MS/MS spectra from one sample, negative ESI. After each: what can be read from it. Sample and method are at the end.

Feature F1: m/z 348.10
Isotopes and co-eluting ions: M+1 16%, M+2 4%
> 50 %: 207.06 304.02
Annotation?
Best ion formula, uncertain: C16H18N3O4S-. A better scan would help confirm this. It comes off at 2968 s. Collision energy 35.

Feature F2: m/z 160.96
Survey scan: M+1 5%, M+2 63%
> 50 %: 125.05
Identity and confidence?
The ion is C6H3Cl2O-. May be an in-source fragment. It comes off at 2967 s. Collision energy 35.

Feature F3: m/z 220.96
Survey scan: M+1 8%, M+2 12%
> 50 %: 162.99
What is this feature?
Best ion formula, uncertain: C8H5Cl2O3-. What was isolated is the M+2 isotope of that ion. It comes off at 2963 s. Collision energy 35.

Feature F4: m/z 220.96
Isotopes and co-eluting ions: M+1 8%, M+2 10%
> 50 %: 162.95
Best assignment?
The ion is C8H5Cl2O3-. What was isolated is the M+2 isotope of that ion. It comes off at 2962 s. Collision energy 35.

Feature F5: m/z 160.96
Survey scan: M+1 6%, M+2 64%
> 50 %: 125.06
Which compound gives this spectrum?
Best ion formula, uncertain: C6H3Cl2O-. May be an in-source fragment. It comes off at 2963 s. Collision energy 35.

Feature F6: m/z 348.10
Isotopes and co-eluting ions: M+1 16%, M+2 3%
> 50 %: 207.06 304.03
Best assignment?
[M-H]- of C16H19N3O4S; a weak lead is Ampicillin, CC1(C)SC2C(NC(=O)C(N)c3ccccc3)C(=O)N2C1C(=O)O or something close to it. Estimated probability 0.64. It comes off at 2966 s. Collision energy 35.
Ranked candidates for C16H19N3O4S [M-H]-: Ampicillin, CC1(C)SC2C(NC(=O)C(N)c3ccccc3)C(=O)N2C1C(=O)O, p=32%; other, p=68%

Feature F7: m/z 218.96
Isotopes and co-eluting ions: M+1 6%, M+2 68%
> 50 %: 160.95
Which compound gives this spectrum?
The ion is C8H5Cl2O3-. A better scan would help confirm this. It comes off at 2965 s. Collision energy 35.

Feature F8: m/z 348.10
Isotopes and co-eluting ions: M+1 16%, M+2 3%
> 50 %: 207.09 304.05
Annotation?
[M-H]- of C16H19N3O4S; a weak lead is Ampicillin, CC1(C)SC2C(NC(=O)C(N)c3ccccc3)C(=O)N2C1C(=O)O or something close to it. A better scan would help confirm this. Estimated probability 0.56. It comes off at 2964 s. Collision energy 35.
Ranked candidates for C16H19N3O4S [M-H]-: Ampicillin, CC1(C)SC2C(NC(=O)C(N)c3ccccc3)C(=O)N2C1C(=O)O, p=56%; CC1(C)SC2CN(NC(=O)Cc3ccccc3)C(=O)N2C1C(=O)O, p=6%; Penicillin T, CC1(C)SC2C(NC(=O)Cc3ccc(N)cc3)C(=O)N2C1C(=O)O, p=6%; cephradine, CC1=C(C(=O)O)N2C(=O)C(NC(=O)C(N)C3=CCC=CC3)C2SC1, p=4%; other, p=28%

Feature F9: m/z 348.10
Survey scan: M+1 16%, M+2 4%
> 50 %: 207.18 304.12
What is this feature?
Best ion formula, uncertain: C16H18N3O4S-. A better scan would help confirm this. It comes off at 2963 s. Collision energy 35.

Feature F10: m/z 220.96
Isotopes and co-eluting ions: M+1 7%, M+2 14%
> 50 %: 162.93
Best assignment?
The ion is C8H5Cl2O3-. What was isolated is the M+2 isotope of that ion. It comes off at 2969 s. Collision energy 35.

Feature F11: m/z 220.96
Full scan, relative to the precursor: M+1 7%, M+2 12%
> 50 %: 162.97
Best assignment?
[M-H]- of C8H6Cl2O3; a weak lead is 2,4-Dichlorophenoxyacetic acid, O=C(O)COc1ccc(Cl)cc1Cl or something close to it. What was isolated is the M+2 isotope of that ion. Estimated probability 0.61. It comes off at 2967 s. Collision energy 35.

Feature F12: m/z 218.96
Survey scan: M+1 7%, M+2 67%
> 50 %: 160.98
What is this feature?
Best ion formula, uncertain: C8H5Cl2O3-. A better scan would help confirm this. It comes off at 2963 s. Collision energy 35.

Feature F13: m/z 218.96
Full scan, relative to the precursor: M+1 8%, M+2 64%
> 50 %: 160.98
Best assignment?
Best ion formula, uncertain: C8H5Cl2O3-. It comes off at 2968 s. Collision energy 35.

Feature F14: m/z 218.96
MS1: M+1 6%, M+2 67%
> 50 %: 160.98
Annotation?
Best ion formula, uncertain: C8H5Cl2O3-. It comes off at 2966 s. Collision energy 35.

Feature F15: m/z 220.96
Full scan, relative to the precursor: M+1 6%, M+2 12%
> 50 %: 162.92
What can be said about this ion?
The ion is C8H5Cl2O3-. What was isolated is the M+2 isotope of that ion. It comes off at 2965 s. Collision energy 35.

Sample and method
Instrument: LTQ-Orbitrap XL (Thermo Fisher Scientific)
Sample: a blank or control run
Dataset: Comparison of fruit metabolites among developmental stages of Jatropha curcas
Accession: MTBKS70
